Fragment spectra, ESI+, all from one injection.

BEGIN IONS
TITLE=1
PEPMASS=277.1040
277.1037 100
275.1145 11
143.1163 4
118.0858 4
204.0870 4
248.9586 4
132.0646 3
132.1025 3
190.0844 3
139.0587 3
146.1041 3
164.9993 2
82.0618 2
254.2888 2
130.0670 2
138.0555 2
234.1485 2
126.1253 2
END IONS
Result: Fragments with one fitting formula: 132.0646 C5H10NO3+, 118.0858 C5H12NO2+. No formula scored well. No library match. Eluted at 0.6 min.

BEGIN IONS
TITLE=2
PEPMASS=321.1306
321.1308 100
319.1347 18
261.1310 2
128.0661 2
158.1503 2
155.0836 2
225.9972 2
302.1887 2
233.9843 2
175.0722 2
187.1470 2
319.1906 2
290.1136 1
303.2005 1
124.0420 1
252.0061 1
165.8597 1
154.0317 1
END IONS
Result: No formula scored well. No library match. Eluted at 0.6 min.

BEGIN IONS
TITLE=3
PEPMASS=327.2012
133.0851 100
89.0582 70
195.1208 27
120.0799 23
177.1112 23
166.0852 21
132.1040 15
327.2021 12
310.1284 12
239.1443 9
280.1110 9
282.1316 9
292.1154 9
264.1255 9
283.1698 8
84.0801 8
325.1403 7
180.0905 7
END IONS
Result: Fragments with one fitting formula: 133.0851 C6H13O3+, 120.0799 C8H10N+, 84.0801 C5H10N+. Often a marker: 133.0851 (polyethylene glycol unit), 120.0799 (phenylalanine immonium); isomers are possible. No formula scored well. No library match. Eluted at 0.7 min.

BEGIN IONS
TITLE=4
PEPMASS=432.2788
89.0584 100 C4H9O2+
133.0854 98 C6H13O3+
415.2523 72 C18H39O10+
177.1087 47
416.2563 14
239.1480 10 C10H23O6+
178.1149 10
130.0882 8
132.0976 8
103.0378 7 C4H7O3+
371.2323 7
131.0695 7 C6H11O3+
327.2047 6
175.0948 6 C8H15O4+
118.0857 5 C5H12NO2+
221.1376 5 C10H21O5+
253.1371 5
417.2566 5
END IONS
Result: Ion formula probably C18H42NO10+. A better scan would help confirm this. Eluted at 0.8 min.

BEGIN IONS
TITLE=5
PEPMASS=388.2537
371.2252 100 C16H35O9+
133.0848 82 C6H13O3+ (piece *CCOCCOCCO)
89.0588 61 C4H9O2+ (piece *CCOCCO)
177.1112 45 C8H17O4+ (piece *CCOCCOCCOCCO)
372.2307 15
221.1367 10
134.0885 8
327.2010 6 C14H31O8+ (piece *OCCOCCOCCOCCOCCOCCOCCO)
90.0615 5
152.0535 5
182.0798 5 C9H12NO3+
283.1734 4 C12H27O7+ (piece *OCCOCCOCCOCCOCCOCCO)
136.0718 4
373.2276 4
386.1667 4
120.0792 4
131.0705 4
85.0983 4
END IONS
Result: Likely Octaethylene glycol, OCCOCCOCCOCCOCCOCCOCCOCCO (C16H34O9, [M+NH4]+). Class: Organooxygen compounds. Eluted at 0.8 min.
Candidates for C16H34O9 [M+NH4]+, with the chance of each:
  Octaethylene glycol, OCCOCCOCCOCCOCCOCCOCCOCCO 0.88
  not listed 0.12

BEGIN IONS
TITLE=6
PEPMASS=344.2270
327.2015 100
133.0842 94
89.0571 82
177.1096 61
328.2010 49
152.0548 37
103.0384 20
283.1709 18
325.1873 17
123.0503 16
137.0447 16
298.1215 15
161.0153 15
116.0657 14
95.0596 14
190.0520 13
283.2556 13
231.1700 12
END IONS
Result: Ion formula probably C14H34NO8+. Much of the strong signal is not assigned to this ion. Eluted at 0.8 min.

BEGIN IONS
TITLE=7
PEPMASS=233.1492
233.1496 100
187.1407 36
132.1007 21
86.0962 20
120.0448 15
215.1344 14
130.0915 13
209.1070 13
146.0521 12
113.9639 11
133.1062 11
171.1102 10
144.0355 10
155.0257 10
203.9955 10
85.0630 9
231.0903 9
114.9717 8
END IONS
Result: Ion formula probably C10H21N2O4+. Eluted at 0.9 min.

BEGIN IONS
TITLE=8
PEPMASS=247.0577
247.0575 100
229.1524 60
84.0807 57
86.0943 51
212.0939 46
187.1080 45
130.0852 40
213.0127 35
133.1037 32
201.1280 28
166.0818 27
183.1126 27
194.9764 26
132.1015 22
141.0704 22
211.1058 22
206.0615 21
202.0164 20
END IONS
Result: Fragments with one fitting formula: 84.0807 C5H10N+. Often a marker: 84.0807 (lysine or pipecolate immonium); isomers are possible. No formula scored well. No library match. Eluted at 0.9 min.

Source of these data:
Sample origin: Homo sapiens
Instrument: maXis
Preparation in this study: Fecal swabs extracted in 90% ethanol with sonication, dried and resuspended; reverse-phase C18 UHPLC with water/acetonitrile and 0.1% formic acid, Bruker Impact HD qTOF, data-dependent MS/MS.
Extract: 90% ethanol
Material: feces (swab extract)
Study: AMG 500 09202016
